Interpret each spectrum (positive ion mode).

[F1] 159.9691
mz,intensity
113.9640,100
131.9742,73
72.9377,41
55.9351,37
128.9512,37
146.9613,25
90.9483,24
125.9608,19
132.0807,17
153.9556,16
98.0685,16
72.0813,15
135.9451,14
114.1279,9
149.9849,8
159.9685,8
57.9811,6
Likely inorganic or metal-containing ion. tR 1.9 min.

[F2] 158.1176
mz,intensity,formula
158.1175,100,C8H16NO2+ (precursor)
97.0652,41,C6H9O+
125.0026,17,
69.0705,17,C5H9+
97.1017,11,C7H13+
55.9352,7,
128.9510,7,
55.0550,7,C4H7+
106.9924,7,
97.0079,6,
146.9616,6,
140.1071,5,C8H14NO+
135.9451,4,
153.9557,3,
95.0860,3,C7H11+
70.0657,3,C4H8N+
125.9614,2,
88.9688,2,
Ion C8H16NO2+, likely [M+H]+ of C8H15NO2; structure open. This scan alone may not settle the call. tR 1.9 min.

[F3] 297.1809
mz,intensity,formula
297.1808,100,C15H25N2O4+ (precursor)
197.1286,19,C10H17N2O2+
97.0764,12,C5H9N2+
120.0449,4,C7H6NO+
136.0760,3,C8H10NO+
101.0594,3,C5H9O2+
78.8716,2,
Best ion formula, uncertain: C15H25N2O4+. tR 2.0 min.

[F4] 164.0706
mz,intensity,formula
136.0757,100,C8H10NO+
164.0700,32,C9H10NO2+ (precursor)
107.0495,12,C7H7O+
135.0805,9,
141.9777,9,
139.9821,7,
116.9663,5,
140.9817,5,
119.0858,5,
105.0701,5,C8H9+
113.9637,5,
131.9744,5,
93.0702,5,C7H9+
Ion C9H10NO2+, likely [M+H]+ of C9H9NO2; structure open. This scan alone may not settle the call. tR 2.1 min.
Ranked candidates for C9H9NO2 [M+H]+: 6-methyl-4H-1,2-benzoxazin-3-one, Cc1ccc2c(c1)CC(=O)NO2: 10% | 5-methyl-4H-1,2-benzoxazin-3-one, Cc1cccc2c1CC(=O)NO2: 7% | 3,4-dihydro-2H-pyrano[3,2-c]pyridine-8-carbaldehyde, O=Cc1cncc2c1OCCC2: 6% | none of these: 77%

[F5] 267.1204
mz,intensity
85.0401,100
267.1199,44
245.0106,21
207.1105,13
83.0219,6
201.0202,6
Ion formula C12H20NaO5+; adduct and structure open. Another ion of the same compound would help confirm this. Some main peaks are unassigned, so the spectrum may be mixed. tR 2.1 min.

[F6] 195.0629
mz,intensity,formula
135.0440,100,C8H7O2+
58.0658,37,
195.0630,13,C8H12NaO4+ (precursor)
136.0478,10,
116.9682,8,
107.0490,5,C7H7O+
Best ion formula, uncertain: C8H12NaO4+. Another ion of the same compound would help confirm this. tR 2.1 min.

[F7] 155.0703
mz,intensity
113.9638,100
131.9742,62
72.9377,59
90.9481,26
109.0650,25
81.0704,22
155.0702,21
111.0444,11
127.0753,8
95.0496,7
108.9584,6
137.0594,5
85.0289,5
Ion formula C8H11O3+; adduct and structure open. Some main peaks are unassigned, so the spectrum may be mixed. tR 2.1 min.

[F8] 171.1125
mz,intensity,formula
72.0814,100,C4H10N+
148.9768,38,
143.1179,21,C7H15N2O+
89.0713,15,C3H9N2O+
72.0450,13,C3H6NO+
86.0970,9,C5H12N+
130.9667,9,
55.0550,8,C4H7+
125.9610,7,
107.9508,6,
89.9403,5,
138.0919,5,
Ion C8H15N2O2+, likely [M+H]+ of C8H14N2O2; structure open. tR 2.1 min.
Ranked candidates for C8H14N2O2 [M+H]+: 2-methyl-5-propan-2-yl-2,5-dihydropyrazine-3,6-diol, CC1N=C(O)C(C(C)C)N=C1O: 10% | 3-(2-methylpropyl)piperazine-2,5-dione, CC(C)CC1NC(=O)CNC1=O: 4% | none of these: 86%

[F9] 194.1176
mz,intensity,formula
194.1174,100,C11H16NO2+ (precursor)
135.0440,60,C8H7O2+
58.0659,16,C3H8N+
107.0493,3,C7H7O+
Tentatively (4-carboxyphenyl)methyl-trimethylazanium, C[N+](C)(C)Cc1ccc(C(=O)O)cc1 (C11H16NO2, [M]+). tR 2.1 min.
Ranked candidates for C11H16NO2 [M]+: (4-carboxyphenyl)methyl-trimethylazanium, C[N+](C)(C)Cc1ccc(C(=O)O)cc1: 58% | (3-carboxyphenyl)methyl-trimethylazanium, C[N+](C)(C)Cc1cccc(C(=O)O)c1: 6% | none of these: 36%

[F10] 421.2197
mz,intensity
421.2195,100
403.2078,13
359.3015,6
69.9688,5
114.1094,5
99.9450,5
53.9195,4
Best ion formula, uncertain: C21H34NaO7+. This scan alone may not settle the call. tR 2.1 min.

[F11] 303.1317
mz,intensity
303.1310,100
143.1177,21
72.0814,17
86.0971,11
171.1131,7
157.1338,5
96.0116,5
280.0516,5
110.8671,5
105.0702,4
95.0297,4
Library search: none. No confident formula. By mass alone: 171.1131 C8H15N2O2+, 157.1338 C8H17N2O+, 143.1177 C7H15N2O+, 105.0702 C8H9+. tR 2.1 min.

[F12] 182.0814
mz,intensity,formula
182.0809,100,C9H12NO3+ (precursor)
136.0758,50,C8H10NO+
164.0699,42,C9H10NO2+
140.0698,22,C7H10NO2+
176.9804,22,
139.9820,17,
121.0649,14,C8H9O+
131.9744,13,
113.9640,12,
135.0806,12,
116.9664,10,
122.0599,9,C7H8NO+
155.9742,8,
138.0912,7,C8H12NO+
123.0682,6,C7H9NO+•
148.1917,5,
56.9653,5,
91.0549,4,C7H7+
Ion C9H12NO3+, likely [M+H]+ of C9H11NO3; structure open. tR 2.2 min.

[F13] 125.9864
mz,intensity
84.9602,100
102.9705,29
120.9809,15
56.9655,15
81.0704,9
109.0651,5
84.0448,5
Reads as calcium adduct ion (CaC3H4NO2+). tR 2.2 min.

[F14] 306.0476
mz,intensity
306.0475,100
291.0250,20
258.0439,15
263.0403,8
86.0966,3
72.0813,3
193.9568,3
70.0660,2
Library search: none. No confident formula. Losses from the precursor: CH4S to 258.0439. By mass alone: 86.0966 C5H12N+, 72.0813 C4H10N+. Often a marker: 86.0966 (leucine or isoleucine immonium); isomers are possible. tR 2.3 min.

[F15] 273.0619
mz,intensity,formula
273.0616,100,C12H9N4O4+ (precursor)
246.0504,17,C11H8N3O4+
202.0609,15,C10H8N3O2+
151.0759,9,
86.0971,7,
194.0971,7,
105.0698,7,
112.0308,7,
70.0660,6,
Best ion formula, uncertain: C12H9N4O4+. This scan alone may not settle the call. tR 2.3 min.
Ranked candidates for C12H8N4O4 [M+H]+: 10-methyl-2,4-dioxobenzo[g]pteridine-7-carboxylic acid, Cn1c2nc(=O)[nH]c(=O)c-2nc2cc(C(=O)O)ccc21: 7% | 8-methyl-2,4-dioxo-1H-benzo[g]pteridine-7-carboxylic acid, Cc1cc2nc3[nH]c(=O)[nH]c(=O)c3nc2cc1C(=O)O: 4% | 7-methyl-2,4-dioxo-1H-benzo[g]pteridine-8-carboxylic acid, Cc1cc2nc3c(=O)[nH]c(=O)[nH]c3nc2cc1C(=O)O: 3% | none of these: 86%

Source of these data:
Species: Rattus norvegicus
Acquired on: Q Exactive
Study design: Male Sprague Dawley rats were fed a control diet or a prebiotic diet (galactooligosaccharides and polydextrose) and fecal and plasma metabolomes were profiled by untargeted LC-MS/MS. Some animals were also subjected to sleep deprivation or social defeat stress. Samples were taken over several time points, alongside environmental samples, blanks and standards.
Material: feces
Strain: Sprague Dawley
Method: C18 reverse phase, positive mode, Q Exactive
Extract: methanol-water methanol-water (1:1)
Latitude and longitude as deposited: 42.06 N, 87.67 W
Time: time point 2
Treatment: control diet
Dataset: ONR Primary - Stool and Plasma
